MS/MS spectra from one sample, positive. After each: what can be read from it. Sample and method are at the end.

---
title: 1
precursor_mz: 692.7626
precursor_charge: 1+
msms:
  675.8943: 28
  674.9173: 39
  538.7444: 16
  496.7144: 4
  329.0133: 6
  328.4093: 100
Likely inorganic or metal-containing ion. A better scan would help confirm this. Elutes at 74.8 min.

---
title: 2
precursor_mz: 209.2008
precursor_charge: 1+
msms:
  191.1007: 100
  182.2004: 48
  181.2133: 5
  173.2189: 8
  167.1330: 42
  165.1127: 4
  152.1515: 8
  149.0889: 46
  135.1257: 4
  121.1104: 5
Composition C13H25N2+; not identified further. A better scan would help confirm this. Much of the strong signal is not assigned to this ion. Elutes at 76.7 min.

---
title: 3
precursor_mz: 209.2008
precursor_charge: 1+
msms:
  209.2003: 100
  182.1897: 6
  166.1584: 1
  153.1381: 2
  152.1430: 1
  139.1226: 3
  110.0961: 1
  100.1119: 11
C13H25N2+; most likely C13H24N2 as [M+H]+. No structure assigned. Elutes at 74.6 min.
Assigned peaks: 209.2003 = precursor; 182.1897 = C12H24N+ loss of HCN; 166.1584 = C11H20N+ loss of C2H5N; 153.1381 = C9H17N2+ loss of C4H8; 152.1430 = C10H18N+ loss of C3H7N; 139.1226 = C8H15N2+ loss of C5H10; 110.0961 = C7H12N+ loss of C6H13N; 100.1119 = C6H14N+

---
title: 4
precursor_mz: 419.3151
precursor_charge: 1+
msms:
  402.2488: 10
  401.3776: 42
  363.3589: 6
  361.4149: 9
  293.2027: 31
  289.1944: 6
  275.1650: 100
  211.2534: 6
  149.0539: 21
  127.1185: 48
Ion formula probably C26H43O4+. A better scan would help confirm this. Elutes at 77.6 min.

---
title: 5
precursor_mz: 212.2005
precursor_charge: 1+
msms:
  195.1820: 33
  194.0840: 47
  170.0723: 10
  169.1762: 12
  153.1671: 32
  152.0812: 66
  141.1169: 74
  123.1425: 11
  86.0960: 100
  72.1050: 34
Ion formula probably C13H26NO+. Much of the strong signal is not assigned to this ion. Elutes at 77.4 min.

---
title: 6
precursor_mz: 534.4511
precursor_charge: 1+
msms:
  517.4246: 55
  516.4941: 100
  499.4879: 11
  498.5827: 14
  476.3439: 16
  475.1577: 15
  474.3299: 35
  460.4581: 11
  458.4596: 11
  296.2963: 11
Ion formula probably C33H60NO4+. A better scan would help confirm this. Elutes at 77.8 min.

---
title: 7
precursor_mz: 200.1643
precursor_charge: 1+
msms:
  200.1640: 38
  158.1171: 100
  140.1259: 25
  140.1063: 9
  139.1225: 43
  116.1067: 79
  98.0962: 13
C11H22NO2+; most likely C11H21NO2 as [M+H]+. No structure assigned. Elutes at 76.1 min.
Assigned peaks: 200.1640 = precursor; 158.1171 = C8H16NO2+ loss of C3H6; 140.1063 = C8H14NO+ loss of C3H8O; 116.1067 = C6H14NO+ loss of C5H8O; 98.0962 = C6H12N+

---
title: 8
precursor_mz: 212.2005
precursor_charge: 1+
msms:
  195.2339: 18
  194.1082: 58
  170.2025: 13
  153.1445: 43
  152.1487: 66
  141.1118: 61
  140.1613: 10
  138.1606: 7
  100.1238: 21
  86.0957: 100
Ion formula probably C13H26NO+. Much of the strong signal is not assigned to this ion. Elutes at 76.3 min.

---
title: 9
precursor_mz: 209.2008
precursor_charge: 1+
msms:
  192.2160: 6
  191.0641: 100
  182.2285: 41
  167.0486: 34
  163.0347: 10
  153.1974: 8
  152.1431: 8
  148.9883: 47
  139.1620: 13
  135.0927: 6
Composition C13H25N2+; not identified further. A better scan would help confirm this. Much of the strong signal is not assigned to this ion. Elutes at 75.7 min.

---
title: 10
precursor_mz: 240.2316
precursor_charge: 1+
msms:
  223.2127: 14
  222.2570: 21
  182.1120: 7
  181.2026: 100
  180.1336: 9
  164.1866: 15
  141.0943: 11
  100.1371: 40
Composition C15H30NO+; not identified further. A better scan would help confirm this. Much of the strong signal is not assigned to this ion. Elutes at 75.4 min.

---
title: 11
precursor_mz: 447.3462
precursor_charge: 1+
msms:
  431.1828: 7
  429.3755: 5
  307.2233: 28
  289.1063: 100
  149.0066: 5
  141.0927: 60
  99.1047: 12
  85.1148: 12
Ion formula probably C28H47O4+. Much of the strong signal is not assigned to this ion. Elutes at 76.7 min.

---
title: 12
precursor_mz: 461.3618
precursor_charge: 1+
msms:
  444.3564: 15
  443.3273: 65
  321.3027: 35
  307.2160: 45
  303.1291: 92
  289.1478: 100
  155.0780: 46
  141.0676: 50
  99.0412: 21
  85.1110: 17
Ion formula probably C29H49O4+. A better scan would help confirm this. Much of the strong signal is not assigned to this ion. Elutes at 76.6 min.

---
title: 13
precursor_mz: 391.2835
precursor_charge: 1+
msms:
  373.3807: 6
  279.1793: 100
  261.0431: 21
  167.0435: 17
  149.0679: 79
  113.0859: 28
Ion formula probably C24H39O4+. A better scan would help confirm this. Much of the strong signal is not assigned to this ion. Elutes at 75.1 min.

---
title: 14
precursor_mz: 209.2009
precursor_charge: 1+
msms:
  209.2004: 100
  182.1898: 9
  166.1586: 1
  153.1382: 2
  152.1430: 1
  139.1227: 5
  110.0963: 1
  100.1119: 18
C13H25N2+; most likely C13H24N2 as [M+H]+. No structure assigned. Elutes at 77.8 min.
Assigned peaks: 209.2004 = precursor; 182.1898 = C12H24N+ loss of HCN; 166.1586 = C11H20N+ loss of C2H5N; 153.1382 = C9H17N2+ loss of C4H8; 152.1430 = C10H18N+ loss of C3H7N; 139.1227 = C8H15N2+ loss of C5H10; 110.0963 = C7H12N+ loss of C6H13N; 100.1119 = C6H14N+

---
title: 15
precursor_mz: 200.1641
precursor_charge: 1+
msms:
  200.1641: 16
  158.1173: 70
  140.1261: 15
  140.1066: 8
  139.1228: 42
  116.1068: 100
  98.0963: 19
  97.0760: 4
C11H22NO2+; most likely C11H21NO2 as [M+H]+. No structure assigned. Elutes at 75.1 min.
Assigned peaks: 200.1641 = precursor; 158.1173 = C8H16NO2+ loss of C3H6; 140.1066 = C8H14NO+ loss of C3H8O; 116.1068 = C6H14NO+ loss of C5H8O; 98.0963 = C6H12N+

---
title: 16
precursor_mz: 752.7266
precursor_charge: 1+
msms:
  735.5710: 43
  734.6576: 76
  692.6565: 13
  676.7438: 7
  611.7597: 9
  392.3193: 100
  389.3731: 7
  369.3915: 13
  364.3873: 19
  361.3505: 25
Ion formula probably C51H94NO2+. Elutes at 75.0 min.

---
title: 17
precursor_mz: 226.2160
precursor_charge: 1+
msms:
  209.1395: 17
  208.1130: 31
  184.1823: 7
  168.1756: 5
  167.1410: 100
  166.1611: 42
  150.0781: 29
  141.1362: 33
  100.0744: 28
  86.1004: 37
Ion formula probably C14H28NO+. Much of the strong signal is not assigned to this ion. Elutes at 75.7 min.

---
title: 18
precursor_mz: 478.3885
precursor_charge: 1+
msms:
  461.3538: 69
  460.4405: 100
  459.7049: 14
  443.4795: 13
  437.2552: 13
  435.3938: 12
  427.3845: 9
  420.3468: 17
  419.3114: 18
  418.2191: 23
Ion formula probably C29H52NO4+. A better scan would help confirm this. Elutes at 77.2 min.

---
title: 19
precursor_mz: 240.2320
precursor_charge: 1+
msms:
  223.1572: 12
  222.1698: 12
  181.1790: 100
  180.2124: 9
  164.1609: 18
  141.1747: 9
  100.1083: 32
Ion formula probably C15H30NO+. A better scan would help confirm this. Much of the strong signal is not assigned to this ion. Elutes at 76.4 min.

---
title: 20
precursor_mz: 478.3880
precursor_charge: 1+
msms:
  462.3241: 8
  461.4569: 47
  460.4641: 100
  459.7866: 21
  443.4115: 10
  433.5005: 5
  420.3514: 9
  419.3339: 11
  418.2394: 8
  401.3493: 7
Ion formula probably C29H52NO4+. A better scan would help confirm this. Much of the strong signal is not assigned to this ion. Elutes at 75.1 min.

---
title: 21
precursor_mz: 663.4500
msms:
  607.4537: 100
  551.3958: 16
Composition C42H64O4P+; not identified further. A better scan would help confirm this. Much of the strong signal is not assigned to this ion. Elutes at 75.5 min.

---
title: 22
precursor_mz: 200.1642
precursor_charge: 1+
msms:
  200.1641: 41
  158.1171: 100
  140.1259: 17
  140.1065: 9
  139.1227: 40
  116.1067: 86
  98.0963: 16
C11H22NO2+; most likely C11H21NO2 as [M+H]+. No structure assigned. Elutes at 77.2 min.
Assigned peaks: 200.1641 = precursor; 158.1171 = C8H16NO2+ loss of C3H6; 140.1065 = C8H14NO+ loss of C3H8O; 116.1067 = C6H14NO+ loss of C5H8O; 98.0963 = C6H12N+

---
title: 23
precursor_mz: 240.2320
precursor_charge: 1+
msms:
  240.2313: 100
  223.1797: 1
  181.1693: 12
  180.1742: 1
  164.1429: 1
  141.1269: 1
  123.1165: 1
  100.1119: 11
Ion formula probably C15H30NO+. Elutes at 77.5 min.

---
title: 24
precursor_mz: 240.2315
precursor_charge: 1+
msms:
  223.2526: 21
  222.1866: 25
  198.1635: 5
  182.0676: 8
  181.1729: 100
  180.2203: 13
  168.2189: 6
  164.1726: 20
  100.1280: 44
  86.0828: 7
Composition C15H30NO+; not identified further. A better scan would help confirm this. Much of the strong signal is not assigned to this ion. Elutes at 74.4 min.

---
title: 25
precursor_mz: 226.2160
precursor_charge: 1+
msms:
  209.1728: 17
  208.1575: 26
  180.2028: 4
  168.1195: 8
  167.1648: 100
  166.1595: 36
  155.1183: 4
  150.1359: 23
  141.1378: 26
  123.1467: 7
Ion formula probably C14H28NO+. Much of the strong signal is not assigned to this ion. Elutes at 74.8 min.

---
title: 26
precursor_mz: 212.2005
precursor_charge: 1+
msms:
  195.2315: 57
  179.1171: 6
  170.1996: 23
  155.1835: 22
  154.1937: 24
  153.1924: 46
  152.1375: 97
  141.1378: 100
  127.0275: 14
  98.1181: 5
Ion formula probably C13H26NO+. A better scan would help confirm this. Much of the strong signal is not assigned to this ion. Elutes at 75.3 min.

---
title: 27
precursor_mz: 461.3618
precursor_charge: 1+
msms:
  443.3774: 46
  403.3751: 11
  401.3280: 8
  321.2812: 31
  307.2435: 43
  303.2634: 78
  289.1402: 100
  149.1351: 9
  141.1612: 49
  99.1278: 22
Composition C29H49O4+; not identified further. A better scan would help confirm this. Much of the strong signal is not assigned to this ion. Elutes at 77.7 min.

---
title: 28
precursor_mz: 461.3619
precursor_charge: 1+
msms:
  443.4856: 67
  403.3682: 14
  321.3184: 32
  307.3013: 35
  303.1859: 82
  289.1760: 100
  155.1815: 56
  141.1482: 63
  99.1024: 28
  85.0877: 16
Composition C29H49O4+; not identified further. A better scan would help confirm this. Much of the strong signal is not assigned to this ion. Elutes at 75.5 min.

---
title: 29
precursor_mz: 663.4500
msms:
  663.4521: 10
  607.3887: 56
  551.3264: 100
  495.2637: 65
Likely Tris(2,4-di-tert-butylphenyl)phosphate, CC(C)(C)c1ccc(OP(=O)(Oc2ccc(C(C)(C)C)cc2C(C)(C)C)Oc2ccc(C(C)(C)C)cc2C(C)(C)C)c(C(C)(C)C)c1 or a close isomer (C42H63O4P, [M+H]+). Class: Organic phosphoric acids and derivatives. Elutes at 76.5 min.
Candidates for C42H63O4P [M+H]+, with the chance of each: Tris(2,4-di-tert-butylphenyl)phosphate, CC(C)(C)c1ccc(OP(=O)(Oc2ccc(C(C)(C)C)cc2C(C)(C)C)Oc2ccc(C(C)(C)C)cc2C(C)(C)C)c(C(C)(C)C)c1 (49%); tris(3,5-ditert-butylphenyl) phosphate, CC(C)(C)c1cc(OP(=O)(Oc2cc(C(C)(C)C)cc(C(C)(C)C)c2)Oc2cc(C(C)(C)C)cc(C(C)(C)C)c2)cc(C(C)(C)C)c1 (4%); none of these (47%)
Assigned peaks: 663.4521 = precursor; 607.3887 = C38H56O4P+ loss of C4H8; 551.3264 = C34H48O4P+; 495.2637 = C30H40O4P+

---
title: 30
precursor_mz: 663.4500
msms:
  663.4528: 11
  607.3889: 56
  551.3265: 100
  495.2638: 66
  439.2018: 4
Likely Tris(2,4-di-tert-butylphenyl)phosphate, CC(C)(C)c1ccc(OP(=O)(Oc2ccc(C(C)(C)C)cc2C(C)(C)C)Oc2ccc(C(C)(C)C)cc2C(C)(C)C)c(C(C)(C)C)c1 or a close isomer (C42H63O4P, [M+H]+). Class: Organic phosphoric acids and derivatives. Elutes at 77.7 min.
Candidates for C42H63O4P [M+H]+, with the chance of each: Tris(2,4-di-tert-butylphenyl)phosphate, CC(C)(C)c1ccc(OP(=O)(Oc2ccc(C(C)(C)C)cc2C(C)(C)C)Oc2ccc(C(C)(C)C)cc2C(C)(C)C)c(C(C)(C)C)c1 (49%); tris(3,5-ditert-butylphenyl) phosphate, CC(C)(C)c1cc(OP(=O)(Oc2cc(C(C)(C)C)cc(C(C)(C)C)c2)Oc2cc(C(C)(C)C)cc(C(C)(C)C)c2)cc(C(C)(C)C)c1 (4%); none of these (47%)
Assigned peaks: 663.4528 = precursor; 607.3889 = C38H56O4P+ loss of C4H8; 551.3265 = C34H48O4P+; 495.2638 = C30H40O4P+; 439.2018 = C26H32O4P+

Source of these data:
Source: Homo sapiens
MS platform: LTQ Orbitrap Velos
Preparation in this study: MPLEx chloroform/methanol extraction of cells, lipid (organic) phase dried; LC-MS/MS lipidomics in positive mode on a C18 HSS T3 column, LTQ Orbitrap Velos.
Study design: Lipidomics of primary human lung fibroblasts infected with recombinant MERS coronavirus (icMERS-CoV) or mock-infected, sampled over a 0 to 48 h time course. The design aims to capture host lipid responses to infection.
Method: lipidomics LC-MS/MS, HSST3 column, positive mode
Treatment: icMERS-CoV infection
Material: primary lung fibroblasts
Time: 36 h
Study: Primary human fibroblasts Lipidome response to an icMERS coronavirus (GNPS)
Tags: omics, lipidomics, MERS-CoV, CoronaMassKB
